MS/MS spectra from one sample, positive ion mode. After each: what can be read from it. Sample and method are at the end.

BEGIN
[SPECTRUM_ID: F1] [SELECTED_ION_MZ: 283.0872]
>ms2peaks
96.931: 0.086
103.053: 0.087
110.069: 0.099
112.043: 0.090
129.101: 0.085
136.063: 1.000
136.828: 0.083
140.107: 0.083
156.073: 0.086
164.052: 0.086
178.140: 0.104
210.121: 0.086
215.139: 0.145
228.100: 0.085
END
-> Unknown. Retention time: 2.6 min.

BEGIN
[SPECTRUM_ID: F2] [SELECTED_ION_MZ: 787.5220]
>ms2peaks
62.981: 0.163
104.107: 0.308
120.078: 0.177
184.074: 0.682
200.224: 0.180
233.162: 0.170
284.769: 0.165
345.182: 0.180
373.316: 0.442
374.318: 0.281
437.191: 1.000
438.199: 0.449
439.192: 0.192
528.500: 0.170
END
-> Ion formula probably C41H76N2O10P+. Estimated probability 0.54. Retention time: 6.4 min.
Fragment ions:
  528.500 C32H66NO4+
  437.191 C19H34O9P+
  104.107 C5H14NO+

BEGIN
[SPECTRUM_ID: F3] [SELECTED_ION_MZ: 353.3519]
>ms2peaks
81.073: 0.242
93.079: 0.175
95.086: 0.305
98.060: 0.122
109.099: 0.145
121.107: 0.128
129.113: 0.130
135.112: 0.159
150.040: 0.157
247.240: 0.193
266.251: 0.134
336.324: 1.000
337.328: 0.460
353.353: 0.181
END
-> Ion C22H45N2O+, likely [M+H]+ of C22H44N2O; structure open. Some main peaks are unassigned, so the spectrum may be mixed. Retention time: 6.8 min.

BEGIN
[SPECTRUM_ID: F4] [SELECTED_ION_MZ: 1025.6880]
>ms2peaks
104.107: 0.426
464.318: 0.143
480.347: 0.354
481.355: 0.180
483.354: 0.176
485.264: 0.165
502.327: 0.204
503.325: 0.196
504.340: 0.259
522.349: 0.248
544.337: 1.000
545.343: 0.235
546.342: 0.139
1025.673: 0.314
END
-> By mass alone: 104.107 C5H14NO+. Often a marker: 104.107 (choline); isomers are possible. Retention time: 7.0 min.

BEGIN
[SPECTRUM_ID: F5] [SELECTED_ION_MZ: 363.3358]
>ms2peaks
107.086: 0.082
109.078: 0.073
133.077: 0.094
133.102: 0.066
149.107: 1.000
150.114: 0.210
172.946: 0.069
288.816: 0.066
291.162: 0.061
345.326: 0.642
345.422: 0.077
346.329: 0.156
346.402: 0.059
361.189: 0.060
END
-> Precursor loses H2O to 345.326. Candidate ion formulas, none certain: C23H43N2O+ 0.91. If right, neutral C23H42N2O, [M+H]+. If C23H43N2O+: assigned ions: 345.326 C23H41N2+, 149.107 C9H13N2+, 107.086 C8H11+. Retention time: 7.2 min.

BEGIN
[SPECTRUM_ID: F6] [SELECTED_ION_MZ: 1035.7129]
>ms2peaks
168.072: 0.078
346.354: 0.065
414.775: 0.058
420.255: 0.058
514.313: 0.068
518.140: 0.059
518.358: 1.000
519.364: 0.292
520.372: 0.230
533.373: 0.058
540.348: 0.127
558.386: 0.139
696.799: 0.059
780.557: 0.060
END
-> A weak lead: LPE O-22:3, C27H52NO6P, [2M+H]+. Another ion of the same compound would help confirm this. Estimated probability 0.57. Retention time: 7.8 min.

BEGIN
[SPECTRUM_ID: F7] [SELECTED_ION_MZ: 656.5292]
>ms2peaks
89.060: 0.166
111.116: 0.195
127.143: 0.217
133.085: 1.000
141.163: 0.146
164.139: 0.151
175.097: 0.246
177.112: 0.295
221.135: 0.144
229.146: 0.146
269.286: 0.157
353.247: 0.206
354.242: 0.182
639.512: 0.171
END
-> Ion formula probably C34H74NO10+. Retention time: 9.1 min.

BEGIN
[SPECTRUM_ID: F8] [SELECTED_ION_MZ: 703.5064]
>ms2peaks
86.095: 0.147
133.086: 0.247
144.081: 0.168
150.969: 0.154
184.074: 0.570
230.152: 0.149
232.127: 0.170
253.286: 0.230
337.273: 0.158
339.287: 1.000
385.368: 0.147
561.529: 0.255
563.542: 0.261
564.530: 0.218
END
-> By mass alone: 144.081 C10H10N+. Retention time: 9.4 min.

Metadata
Organism: Homo sapiens
Acquired on: maXis
Study design: Cross-sectional and some longitudinal sputum samples from adult patients were profiled by untargeted LC-MS/MS to relate sputum metabolome to disease severity and microbiome. Samples were extracted with ethyl acetate/methanol and with ethanol.
Preparation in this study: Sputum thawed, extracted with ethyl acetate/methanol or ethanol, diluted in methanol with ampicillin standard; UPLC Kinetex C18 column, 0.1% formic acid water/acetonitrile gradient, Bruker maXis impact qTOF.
Material: sputum
Method: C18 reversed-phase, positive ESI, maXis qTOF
Project: Cross Sectional CF Sputum Samples
Accession: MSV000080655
